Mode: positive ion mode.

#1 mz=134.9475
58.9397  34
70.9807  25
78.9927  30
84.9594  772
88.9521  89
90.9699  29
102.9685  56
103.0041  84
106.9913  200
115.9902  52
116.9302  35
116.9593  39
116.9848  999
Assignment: Likely inorganic or metal-containing ion. Estimated probability 0.80. RT 24.7 min.

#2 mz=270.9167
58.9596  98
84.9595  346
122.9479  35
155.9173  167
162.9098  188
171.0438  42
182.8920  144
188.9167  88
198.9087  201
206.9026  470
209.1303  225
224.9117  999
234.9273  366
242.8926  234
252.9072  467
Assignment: Likely inorganic or metal-containing ion. A better scan would help confirm this. Estimated probability 0.75. RT 24.8 min.

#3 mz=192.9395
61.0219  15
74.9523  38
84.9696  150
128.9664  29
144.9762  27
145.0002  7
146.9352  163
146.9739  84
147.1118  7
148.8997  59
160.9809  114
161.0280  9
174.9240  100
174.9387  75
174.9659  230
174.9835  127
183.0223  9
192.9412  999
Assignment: Likely inorganic or metal-containing ion. A better scan would help confirm this. Estimated probability 0.76. RT 24.8 min.

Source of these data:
MS platform: 6545 Q-TOF LC/MS
Sample metadata: run type: blank
Title: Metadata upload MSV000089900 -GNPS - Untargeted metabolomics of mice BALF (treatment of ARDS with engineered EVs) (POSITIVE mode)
